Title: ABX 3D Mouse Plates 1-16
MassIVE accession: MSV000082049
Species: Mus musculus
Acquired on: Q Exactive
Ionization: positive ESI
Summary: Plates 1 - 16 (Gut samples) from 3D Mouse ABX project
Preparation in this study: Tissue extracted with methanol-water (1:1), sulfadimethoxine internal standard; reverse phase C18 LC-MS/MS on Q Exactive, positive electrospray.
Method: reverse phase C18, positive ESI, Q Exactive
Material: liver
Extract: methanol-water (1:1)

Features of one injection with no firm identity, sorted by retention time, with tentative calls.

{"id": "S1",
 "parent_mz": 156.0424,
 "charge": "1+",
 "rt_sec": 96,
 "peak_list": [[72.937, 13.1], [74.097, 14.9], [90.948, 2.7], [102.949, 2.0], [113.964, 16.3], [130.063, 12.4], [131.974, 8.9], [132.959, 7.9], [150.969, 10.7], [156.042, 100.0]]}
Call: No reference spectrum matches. No confident formula.

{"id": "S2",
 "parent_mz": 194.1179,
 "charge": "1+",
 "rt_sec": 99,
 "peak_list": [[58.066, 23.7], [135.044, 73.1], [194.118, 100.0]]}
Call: [M]+ of C11H16NO2; best candidate, uncertain: (4-carboxyphenyl)methyl-trimethylazanium, C[N+](C)(C)Cc1ccc(C(=O)O)cc1. Confidence 0.58.
Assigned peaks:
  58.066: C3H8N+ (loss of C8H8O2)
  135.044: C8H7O2+ (loss of C3H9N)
  194.118: precursor
Ranked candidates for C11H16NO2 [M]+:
  (4-carboxyphenyl)methyl-trimethylazanium, C[N+](C)(C)Cc1ccc(C(=O)O)cc1 (0.58)
  (3-carboxyphenyl)methyl-trimethylazanium, C[N+](C)(C)Cc1cccc(C(=O)O)c1 (0.06)
  none of these (0.36)

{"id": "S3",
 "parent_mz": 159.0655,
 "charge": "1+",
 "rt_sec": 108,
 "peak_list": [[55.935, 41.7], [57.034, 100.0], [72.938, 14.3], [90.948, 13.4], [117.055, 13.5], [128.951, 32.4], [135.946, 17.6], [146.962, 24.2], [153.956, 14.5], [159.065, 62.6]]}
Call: Ion formula probably C7H11O4+.

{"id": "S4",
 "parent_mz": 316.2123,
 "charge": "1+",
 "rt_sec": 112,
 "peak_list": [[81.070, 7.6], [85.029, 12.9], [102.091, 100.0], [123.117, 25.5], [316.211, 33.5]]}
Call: Likely formula C16H29NO5 ([M+H]+, ion C16H30NO5+). Confidence 0.83.
Assigned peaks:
  81.070: C6H9+
  85.029: C4H5O2+
  102.091: C5H12NO+
  123.117: C9H15+ (loss of C7H15NO5)
  316.211: precursor
Ranked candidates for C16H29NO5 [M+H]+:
  CC1(C)CC(OC(=O)CCCC(=O)O)CC(C)(C)N1CCO (in silico) (0.05)
  COC(=O)CCC(=O)OCCN1C(C)(C)CC(O)CC1(C)C (0.03)
  COC(=O)CCC(=O)OC1CC(C)(C)N(CCO)C(C)(C)C1 (in silico) (0.03)
  none of these (0.89)

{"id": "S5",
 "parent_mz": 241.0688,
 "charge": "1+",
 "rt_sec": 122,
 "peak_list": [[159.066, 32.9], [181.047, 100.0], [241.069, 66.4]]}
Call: [M+Na]+ of C9H14O6; best candidate, uncertain: triacetin, CC(=O)OCC(COC(C)=O)OC(C)=O. Likely class: Glycerolipids. Confidence 0.69.
Assigned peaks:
  159.066: C7H11O4+ (loss of C2H3NaO2)
  181.047: C7H10NaO4+ (loss of C2H4O2)
  241.069: precursor
Ranked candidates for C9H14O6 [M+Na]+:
  triacetin, CC(=O)OCC(COC(C)=O)OC(C)=O (0.69)
  none of these (0.31)

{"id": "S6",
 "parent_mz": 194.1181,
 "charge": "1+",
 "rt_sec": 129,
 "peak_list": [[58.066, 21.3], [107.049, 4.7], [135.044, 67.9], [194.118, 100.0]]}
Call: [M]+ of C11H16NO2; best candidate, uncertain: (4-carboxyphenyl)methyl-trimethylazanium, C[N+](C)(C)Cc1ccc(C(=O)O)cc1. Confidence 0.58.
Assigned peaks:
  58.066: C3H8N+ (loss of C8H8O2)
  107.049: C7H7O+ (loss of C4H9NO)
  135.044: C8H7O2+ (loss of C3H9N)
  194.118: precursor
Ranked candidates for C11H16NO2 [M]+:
  (4-carboxyphenyl)methyl-trimethylazanium, C[N+](C)(C)Cc1ccc(C(=O)O)cc1 (0.58)
  (3-carboxyphenyl)methyl-trimethylazanium, C[N+](C)(C)Cc1cccc(C(=O)O)c1 (0.06)
  none of these (0.36)

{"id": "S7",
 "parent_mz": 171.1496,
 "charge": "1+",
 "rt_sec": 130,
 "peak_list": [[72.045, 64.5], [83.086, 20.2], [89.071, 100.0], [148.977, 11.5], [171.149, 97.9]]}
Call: Likely formula C9H18N2O ([M+H]+, ion C9H19N2O+). Confidence 0.90.
Assigned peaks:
  72.045: C3H6NO+ (loss of C6H13N)
  83.086: C6H11+ (loss of C3H8N2O)
  89.071: C3H9N2O+ (loss of C6H10)
  171.149: precursor
Ranked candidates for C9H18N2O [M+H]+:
  3-Cyclohexyl-1,1-dimethylurea, CN(C)C(=O)NC1CCCCC1 (0.28)
  none of these (0.72)

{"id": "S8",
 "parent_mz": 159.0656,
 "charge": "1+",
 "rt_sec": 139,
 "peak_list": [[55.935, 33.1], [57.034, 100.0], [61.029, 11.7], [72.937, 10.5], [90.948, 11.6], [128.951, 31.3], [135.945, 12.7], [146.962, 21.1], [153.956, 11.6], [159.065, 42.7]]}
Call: Ion formula probably C7H11O4+.

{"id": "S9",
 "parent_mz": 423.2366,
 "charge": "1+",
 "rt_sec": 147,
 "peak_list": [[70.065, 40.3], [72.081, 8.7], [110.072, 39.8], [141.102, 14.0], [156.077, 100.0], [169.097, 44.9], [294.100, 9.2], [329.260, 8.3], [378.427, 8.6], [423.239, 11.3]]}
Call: Likely formula C19H30N6O5 ([M+H]+, ion C19H31N6O5+). Confidence 0.85.
Assigned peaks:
  70.065: C4H8N+
  72.081: C4H10N+
  110.072: C5H8N3+
  141.102: C7H13N2O+
  156.077: C6H10N3O2+
  169.097: C8H13N2O2+
  423.239: precursor
Ranked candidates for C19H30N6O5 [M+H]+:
  CC(NC(=O)C1CCCN1)C(=O)NC(C(=O)NC(Cc1cnc[nH]1)C(=O)O)C(C)C (in silico) (0.13)
  CC(N)C(=O)N1CCCC1C(=O)NC(C(=O)NC(Cc1cnc[nH]1)C(=O)O)C(C)C (in silico) (0.08)
  none of these (0.79)

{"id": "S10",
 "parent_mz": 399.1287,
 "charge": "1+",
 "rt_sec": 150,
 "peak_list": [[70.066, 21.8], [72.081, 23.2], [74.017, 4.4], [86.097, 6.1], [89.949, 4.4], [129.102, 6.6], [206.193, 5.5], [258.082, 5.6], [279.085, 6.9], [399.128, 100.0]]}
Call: Likely Riboflavin, Cc1cc2nc3c(=O)[nH]c(=O)nc-3n(CC(O)C(O)C(O)CO)c2cc1C (C17H20N4O6, [M+Na]+). Confidence 0.77.
Assigned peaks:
  70.066: C4H8N+
  72.081: C4H10N+
  86.097: C5H12N+
  129.102: C6H13N2O+
  279.085: C13H12N4NaO2+ (loss of C4H8O4)
  399.128: precursor
Ranked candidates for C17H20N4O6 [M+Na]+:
  Riboflavin, Cc1cc2nc3c(=O)[nH]c(=O)nc-3n(CC(O)C(O)C(O)CO)c2cc1C (0.77)
  none of these (0.23)

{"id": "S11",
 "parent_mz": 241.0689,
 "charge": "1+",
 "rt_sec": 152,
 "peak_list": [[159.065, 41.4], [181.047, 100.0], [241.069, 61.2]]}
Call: [M+Na]+ of C9H14O6; best candidate, uncertain: triacetin, CC(=O)OCC(COC(C)=O)OC(C)=O. Confidence 0.67.
Assigned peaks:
  159.065: C7H11O4+ (loss of C2H3NaO2)
  181.047: C7H10NaO4+ (loss of C2H4O2)
  241.069: precursor
Ranked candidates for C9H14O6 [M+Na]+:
  triacetin, CC(=O)OCC(COC(C)=O)OC(C)=O (0.67)
  none of these (0.33)

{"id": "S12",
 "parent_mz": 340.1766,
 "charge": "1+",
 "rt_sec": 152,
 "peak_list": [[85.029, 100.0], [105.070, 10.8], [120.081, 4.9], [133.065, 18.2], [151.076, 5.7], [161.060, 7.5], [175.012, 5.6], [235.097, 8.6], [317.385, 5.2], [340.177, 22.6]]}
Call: Ion formula probably C17H26NO6+. Confidence 0.57.
Assigned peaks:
  85.029: C4H5O2+
  105.070: C8H9+
  120.081: C8H10N+
  133.065: C9H9O+
  151.076: C9H11O2+ (loss of C8H15NO4)
  161.060: C10H9O2+ (loss of C7H17NO4)
  235.097: C13H15O4+ (loss of C4H11NO2)
  340.177: precursor

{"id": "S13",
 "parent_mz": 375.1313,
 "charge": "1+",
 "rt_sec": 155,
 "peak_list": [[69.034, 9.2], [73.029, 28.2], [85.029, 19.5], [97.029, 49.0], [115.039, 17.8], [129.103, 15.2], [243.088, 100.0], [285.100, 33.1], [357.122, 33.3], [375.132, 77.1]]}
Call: Likely formula C17H18N4O6 ([M+H]+, ion C17H19N4O6+). Likely class: Pteridines and derivatives. Confidence 0.98.
Assigned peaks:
  69.034: C4H5O+
  73.029: C3H5O2+
  85.029: C4H5O2+
  97.029: C5H5O2+
  115.039: C5H7O3+
  129.103: C6H13N2O+
  243.088: C12H11N4O2+ (loss of C5H8O4)
  285.100: C16H15NO4+•
  375.132: precursor
Ranked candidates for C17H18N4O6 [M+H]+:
  Vitamin B2 aldehyde, Cc1cc2nc3c(=O)[nH]c(=O)nc-3n(CC(O)C(O)C(O)C=O)c2cc1C (0.30)
  Cc1cc2nc3c(=O)[nH]c(=O)nc-3n(CC3OC(O)C(O)C3O)c2cc1C (0.14)
  none of these (0.56)

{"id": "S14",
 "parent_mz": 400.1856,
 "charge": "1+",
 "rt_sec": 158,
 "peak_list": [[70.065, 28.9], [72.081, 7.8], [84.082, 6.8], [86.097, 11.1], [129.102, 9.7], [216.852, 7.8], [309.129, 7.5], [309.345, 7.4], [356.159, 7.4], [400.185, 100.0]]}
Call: Ion formula probably C19H27N3NaO5+. This scan alone may not settle the call. Confidence 0.65.
Assigned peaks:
  70.065: C4H8N+
  72.081: C4H10N+
  84.082: C5H10N+
  86.097: C5H12N+
  129.102: C6H13N2O+
  309.129: C12H20N3NaO5+•
  356.159: C17H23N3NaO4+ (loss of C2H4O)
  400.185: precursor

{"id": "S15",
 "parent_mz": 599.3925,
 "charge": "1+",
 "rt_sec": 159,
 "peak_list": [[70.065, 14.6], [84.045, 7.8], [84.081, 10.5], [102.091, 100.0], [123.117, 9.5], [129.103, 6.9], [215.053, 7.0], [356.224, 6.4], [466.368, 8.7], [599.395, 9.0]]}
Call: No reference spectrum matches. No confident formula. Fragments with one fitting formula: 129.103 C6H13N2O+, 123.117 C9H15+, 102.091 C5H12NO+, 84.081 C5H10N+, 84.045 C4H6NO+, 70.065 C4H8N+.

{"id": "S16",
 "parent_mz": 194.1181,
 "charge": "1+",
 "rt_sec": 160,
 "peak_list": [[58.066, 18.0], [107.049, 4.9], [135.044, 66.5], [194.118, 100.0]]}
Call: [M]+ of C11H16NO2; best candidate, uncertain: (4-carboxyphenyl)methyl-trimethylazanium, C[N+](C)(C)Cc1ccc(C(=O)O)cc1. Confidence 0.58.
Assigned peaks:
  58.066: C3H8N+ (loss of C8H8O2)
  107.049: C7H7O+ (loss of C4H9NO)
  135.044: C8H7O2+ (loss of C3H9N)
  194.118: precursor
Ranked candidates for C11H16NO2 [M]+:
  (4-carboxyphenyl)methyl-trimethylazanium, C[N+](C)(C)Cc1ccc(C(=O)O)cc1 (0.58)
  (3-carboxyphenyl)methyl-trimethylazanium, C[N+](C)(C)Cc1cccc(C(=O)O)c1 (0.06)
  none of these (0.36)

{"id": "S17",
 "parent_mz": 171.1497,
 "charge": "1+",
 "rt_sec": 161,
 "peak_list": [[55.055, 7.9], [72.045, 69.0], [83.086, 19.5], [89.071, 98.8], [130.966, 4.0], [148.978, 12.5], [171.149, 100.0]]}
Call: Likely formula C9H18N2O ([M+H]+, ion C9H19N2O+). Confidence 0.90.
Assigned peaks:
  55.055: C4H7+ (loss of C5H12N2O)
  72.045: C3H6NO+ (loss of C6H13N)
  83.086: C6H11+ (loss of C3H8N2O)
  89.071: C3H9N2O+ (loss of C6H10)
  171.149: precursor
Ranked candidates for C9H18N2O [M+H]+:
  3-Cyclohexyl-1,1-dimethylurea, CN(C)C(=O)NC1CCCCC1 (0.28)
  none of these (0.72)

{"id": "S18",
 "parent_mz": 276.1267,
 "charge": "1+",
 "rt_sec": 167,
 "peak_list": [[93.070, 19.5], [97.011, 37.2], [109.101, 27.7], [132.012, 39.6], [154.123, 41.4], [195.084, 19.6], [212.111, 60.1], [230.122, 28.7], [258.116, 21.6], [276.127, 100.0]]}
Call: [M+H]+ of C12H21NO4S; best candidate, uncertain: 2-(7-carboxyheptyl)-1,3-thiazolidine-4-carboxylic acid, O=C(O)CCCCCCCC1NC(C(=O)O)CS1. Confidence 0.67.
Assigned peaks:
  93.070: C7H9+ (loss of C5H13NO4S)
  97.011: C5H5S+ (loss of C7H17NO4)
  109.101: C8H13+ (loss of C4H9NO4S)
  132.012: C4H6NO2S+ (loss of C8H16O2)
  154.123: C9H16NO+ (loss of C3H6O3S)
  195.084: C11H15OS+ (loss of CH7NO3)
  212.111: C11H18NOS+ (loss of CH2O2 + H2O)
  230.122: C11H20NO2S+ (loss of CH2O2)
  258.116: C12H20NO3S+ (loss of H2O)
  276.127: precursor
Ranked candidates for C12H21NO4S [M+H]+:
  2-(7-carboxyheptyl)-1,3-thiazolidine-4-carboxylic acid, O=C(O)CCCCCCCC1NC(C(=O)O)CS1 (0.67)
  none of these (0.33)

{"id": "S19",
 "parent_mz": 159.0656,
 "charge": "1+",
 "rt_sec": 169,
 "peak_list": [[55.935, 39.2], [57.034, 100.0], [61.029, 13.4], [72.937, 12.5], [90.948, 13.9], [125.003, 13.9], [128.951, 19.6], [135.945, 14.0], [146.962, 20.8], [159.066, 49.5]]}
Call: Ion formula probably C7H11O4+.

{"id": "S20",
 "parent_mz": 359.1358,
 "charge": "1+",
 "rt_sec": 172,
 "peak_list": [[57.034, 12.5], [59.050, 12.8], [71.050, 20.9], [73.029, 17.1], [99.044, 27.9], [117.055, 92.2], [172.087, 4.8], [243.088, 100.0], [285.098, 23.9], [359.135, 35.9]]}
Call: Tentatively CC(=O)C(O)C(O)Cn1c2nc(=O)[nH]c(=O)c-2nc2cc(C)c(C)cc21 or a related isomer (C17H18N4O5, [M+H]+). Confidence 0.50.
Assigned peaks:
  57.034: C3H5O+
  59.050: C3H7O+
  71.050: C4H7O+
  73.029: C3H5O2+
  99.044: C5H7O2+
  117.055: C5H9O3+
  172.087: C10H10N3+ (loss of C7H9NO5)
  243.088: C12H11N4O2+ (loss of C5H8O3)
  285.098: C14H13N4O3+ (loss of C3H6O2)
  359.135: precursor
Ranked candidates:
  CC(=O)C(O)C(O)Cn1c2nc(=O)[nH]c(=O)c-2nc2cc(C)c(C)cc21 as [M+H]+ (0.17)
  Cc1cc2nc3c(=O)[nH]c(=O)nc-3n(CC3OCC(O)C3O)c2cc1C as [M+H]+ (0.15)
  Riboflavin, Cc1cc2nc3c(=O)[nH]c(=O)nc-3n(CC(O)C(O)C(O)CO)c2cc1C as [M+H-H2O]+ (0.05)
  Cc1cc2nc3c(=O)[nH]c(=O)nc-3n(CC(O)C3COCO3)c2cc1C as [M+H]+ (0.04)
  none of these (0.59)

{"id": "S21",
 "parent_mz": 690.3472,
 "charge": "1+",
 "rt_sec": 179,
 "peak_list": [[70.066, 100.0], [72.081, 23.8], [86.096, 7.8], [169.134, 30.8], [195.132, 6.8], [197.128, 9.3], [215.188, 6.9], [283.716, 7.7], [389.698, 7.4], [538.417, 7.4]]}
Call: Likely formula C32H47N7O10 ([M+H]+, ion C32H48N7O10+). This scan alone may not settle the call. Confidence 0.87.
Assigned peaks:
  70.066: C4H8N+
  72.081: C4H10N+
  86.096: C5H12N+
  169.134: C9H17N2O+
  197.128: C10H17N2O2+
Ranked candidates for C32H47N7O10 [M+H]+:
  CC(C)C(N)C(=O)NC(CC(=O)O)C(=O)N1CCCC1C(=O)NC(C(=O)NC(CC(N)=O)C(=O)NC(Cc1ccccc1)C(=O)O)C(C)C (in silico) (0.12)
  none of these (0.88)

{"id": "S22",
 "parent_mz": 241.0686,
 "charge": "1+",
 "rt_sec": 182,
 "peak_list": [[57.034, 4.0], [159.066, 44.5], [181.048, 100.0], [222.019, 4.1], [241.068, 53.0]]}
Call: Likely triacetin, CC(=O)OCC(COC(C)=O)OC(C)=O (C9H14O6, [M+Na]+). Likely class: Glycerolipids. Confidence 0.78.
Assigned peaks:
  57.034: C3H5O+ (loss of C6H9NaO5)
  159.066: C7H11O4+ (loss of C2H3NaO2)
  181.048: C7H10NaO4+ (loss of C2H4O2)
  241.068: precursor
Ranked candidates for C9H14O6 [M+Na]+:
  triacetin, CC(=O)OCC(COC(C)=O)OC(C)=O (0.78)
  none of these (0.22)

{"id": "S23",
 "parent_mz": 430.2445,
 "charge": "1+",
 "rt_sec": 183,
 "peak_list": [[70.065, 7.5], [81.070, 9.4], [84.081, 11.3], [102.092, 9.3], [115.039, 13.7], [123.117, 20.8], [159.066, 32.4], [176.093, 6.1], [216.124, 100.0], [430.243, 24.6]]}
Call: Likely COC(=O)CCC(=O)OCCN1C(C)(C)CC(OC(=O)CCC(=O)OC)CC1(C)C (C21H35NO8, [M+H]+). Likely class: Carboxylic acids and derivatives. Confidence 0.77.
Assigned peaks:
  70.065: C4H8N+
  81.070: C6H9+
  84.081: C5H10N+ tetrahydropyridinium (piperidine type)
  102.092: C5H12NO+
  115.039: C5H7O3+ from *C(=O)CCC(=O)OC
  123.117: C9H15+
  159.066: C7H11O4+ from *CCOC(=O)CCC(=O)OC
  176.093: C7H14NO4+
  216.124: C10H18NO4+
  430.243: precursor
Ranked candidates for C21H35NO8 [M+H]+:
  COC(=O)CCC(=O)OCCN1C(C)(C)CC(OC(=O)CCC(=O)OC)CC1(C)C (0.77)
  none of these (0.23)

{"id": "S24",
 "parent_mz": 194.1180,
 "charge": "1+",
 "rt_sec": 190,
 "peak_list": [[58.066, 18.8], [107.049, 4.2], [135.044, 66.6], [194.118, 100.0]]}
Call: [M]+ of C11H16NO2; best candidate, uncertain: (4-carboxyphenyl)methyl-trimethylazanium, C[N+](C)(C)Cc1ccc(C(=O)O)cc1. Confidence 0.58.
Assigned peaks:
  58.066: C3H8N+ (loss of C8H8O2)
  107.049: C7H7O+ (loss of C4H9NO)
  135.044: C8H7O2+ (loss of C3H9N)
  194.118: precursor
Ranked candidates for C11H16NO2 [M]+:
  (4-carboxyphenyl)methyl-trimethylazanium, C[N+](C)(C)Cc1ccc(C(=O)O)cc1 (0.58)
  (3-carboxyphenyl)methyl-trimethylazanium, C[N+](C)(C)Cc1cccc(C(=O)O)c1 (0.06)
  none of these (0.36)

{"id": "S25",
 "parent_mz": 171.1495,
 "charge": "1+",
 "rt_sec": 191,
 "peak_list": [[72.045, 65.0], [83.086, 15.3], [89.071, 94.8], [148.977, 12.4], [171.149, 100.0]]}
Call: Likely formula C9H18N2O ([M+H]+, ion C9H19N2O+). Confidence 0.90.
Assigned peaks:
  72.045: C3H6NO+ (loss of C6H13N)
  83.086: C6H11+ (loss of C3H8N2O)
  89.071: C3H9N2O+ (loss of C6H10)
  171.149: precursor
Ranked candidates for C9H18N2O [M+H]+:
  3-Cyclohexyl-1,1-dimethylurea, CN(C)C(=O)NC1CCCCC1 (0.28)
  none of these (0.72)

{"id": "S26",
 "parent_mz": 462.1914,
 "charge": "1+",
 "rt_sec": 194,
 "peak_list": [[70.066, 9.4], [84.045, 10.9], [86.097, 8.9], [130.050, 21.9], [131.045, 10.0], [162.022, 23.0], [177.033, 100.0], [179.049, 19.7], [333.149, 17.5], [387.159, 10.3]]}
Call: Likely formula C19H31N3O8S ([M+H]+, ion C19H32N3O8S+). Likely class: Carboxylic acids and derivatives. Confidence 0.87.
Assigned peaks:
  70.066: C4H8N+
  84.045: C4H6NO+
  86.097: C5H12N+
  130.050: C5H8NO3+
  131.045: C4H7N2O3+
  162.022: C5H8NO3S+
  333.149: C14H25N2O5S+ (loss of C5H7NO3)
  387.159: C17H27N2O6S+ (loss of C2H5NO2)

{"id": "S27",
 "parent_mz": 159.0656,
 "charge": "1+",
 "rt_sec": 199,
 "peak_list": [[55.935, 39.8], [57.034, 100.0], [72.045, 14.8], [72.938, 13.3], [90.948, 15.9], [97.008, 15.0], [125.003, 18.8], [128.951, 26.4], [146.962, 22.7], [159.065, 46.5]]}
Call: Ion formula probably C7H11O4+.

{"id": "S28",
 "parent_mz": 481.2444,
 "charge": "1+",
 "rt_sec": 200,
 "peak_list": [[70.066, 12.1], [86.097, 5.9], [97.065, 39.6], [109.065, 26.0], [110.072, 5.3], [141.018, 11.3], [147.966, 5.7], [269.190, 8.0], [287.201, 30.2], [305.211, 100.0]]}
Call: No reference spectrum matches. Tentative formulas, best first: C26H33N4O5+ (score 0.34, explains 86%). Fragments with one fitting formula: 141.018 C6H5O4+, 110.072 C5H8N3+, 109.065 C7H9O+, 97.065 C6H9O+, 86.097 C5H12N+, 70.066 C4H8N+.

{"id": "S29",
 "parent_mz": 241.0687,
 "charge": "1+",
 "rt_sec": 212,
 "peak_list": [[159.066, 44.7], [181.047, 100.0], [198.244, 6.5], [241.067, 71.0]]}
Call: [M+Na]+ of C9H14O6; best candidate, uncertain: triacetin, CC(=O)OCC(COC(C)=O)OC(C)=O. Confidence 0.57.
Assigned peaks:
  159.066: C7H11O4+ (loss of C2H3NaO2)
  181.047: C7H10NaO4+ (loss of C2H4O2)
  241.067: precursor
Ranked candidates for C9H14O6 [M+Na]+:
  triacetin, CC(=O)OCC(COC(C)=O)OC(C)=O (0.57)
  dimethyl 3-acetyloxypentanedioate, COC(=O)CC(CC(=O)OC)OC(C)=O (0.04)
  none of these (0.39)

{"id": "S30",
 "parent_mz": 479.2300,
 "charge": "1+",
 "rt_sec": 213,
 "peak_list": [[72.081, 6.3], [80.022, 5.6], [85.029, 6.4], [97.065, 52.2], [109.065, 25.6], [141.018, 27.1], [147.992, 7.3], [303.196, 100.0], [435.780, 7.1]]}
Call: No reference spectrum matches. No confident formula. Fragments with one fitting formula: 141.018 C6H5O4+, 109.065 C7H9O+, 97.065 C6H9O+, 85.029 C4H5O2+, 72.081 C4H10N+.

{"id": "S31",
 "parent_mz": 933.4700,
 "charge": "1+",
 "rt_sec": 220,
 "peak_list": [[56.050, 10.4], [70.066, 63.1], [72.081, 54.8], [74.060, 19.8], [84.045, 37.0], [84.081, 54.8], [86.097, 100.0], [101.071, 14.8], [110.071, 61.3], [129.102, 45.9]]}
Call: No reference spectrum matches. No confident formula. Fragments with one fitting formula: 129.102 C6H13N2O+, 110.071 C5H8N3+, 101.071 C4H9N2O+, 86.097 C5H12N+, 84.081 C5H10N+, 84.045 C4H6NO+, 74.060 C3H8NO+, 72.081 C4H10N+, 70.066 C4H8N+.

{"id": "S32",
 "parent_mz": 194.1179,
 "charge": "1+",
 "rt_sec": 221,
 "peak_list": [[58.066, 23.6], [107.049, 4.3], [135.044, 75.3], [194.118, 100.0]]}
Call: [M]+ of C11H16NO2; best candidate, uncertain: (4-carboxyphenyl)methyl-trimethylazanium, C[N+](C)(C)Cc1ccc(C(=O)O)cc1. Confidence 0.58.
Assigned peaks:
  58.066: C3H8N+ (loss of C8H8O2)
  107.049: C7H7O+ (loss of C4H9NO)
  135.044: C8H7O2+ (loss of C3H9N)
  194.118: precursor
Ranked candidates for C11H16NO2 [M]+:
  (4-carboxyphenyl)methyl-trimethylazanium, C[N+](C)(C)Cc1ccc(C(=O)O)cc1 (0.58)
  (3-carboxyphenyl)methyl-trimethylazanium, C[N+](C)(C)Cc1cccc(C(=O)O)c1 (0.06)
  none of these (0.36)

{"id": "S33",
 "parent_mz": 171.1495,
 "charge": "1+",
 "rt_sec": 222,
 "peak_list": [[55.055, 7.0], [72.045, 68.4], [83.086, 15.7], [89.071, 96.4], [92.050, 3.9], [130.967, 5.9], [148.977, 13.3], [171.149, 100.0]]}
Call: Likely formula C9H18N2O ([M+H]+, ion C9H19N2O+). Confidence 0.90.
Assigned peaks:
  55.055: C4H7+ (loss of C5H12N2O)
  72.045: C3H6NO+ (loss of C6H13N)
  83.086: C6H11+ (loss of C3H8N2O)
  89.071: C3H9N2O+ (loss of C6H10)
  92.050: C6H6N+ (loss of C3H13NO)
  171.149: precursor
Ranked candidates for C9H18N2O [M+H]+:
  3-Cyclohexyl-1,1-dimethylurea, CN(C)C(=O)NC1CCCCC1 (0.28)
  none of these (0.72)

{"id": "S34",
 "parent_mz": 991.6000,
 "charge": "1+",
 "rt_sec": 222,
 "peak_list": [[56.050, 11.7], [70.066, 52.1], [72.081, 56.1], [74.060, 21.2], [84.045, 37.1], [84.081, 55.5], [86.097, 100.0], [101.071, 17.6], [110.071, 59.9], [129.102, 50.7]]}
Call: A weak lead: PC 15:0, C23H46NO8P, [2M+H]+. This ion alone may not settle the call. Confidence 0.66.
Assigned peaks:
  56.050: C3H6N+
  70.066: C4H8N+
  72.081: C4H10N+
  74.060: C3H8NO+
  84.045: C4H6NO+
  84.081: C5H10N+
  86.097: C5H12N+
  101.071: C4H9N2O+
  129.102: C6H13N2O+
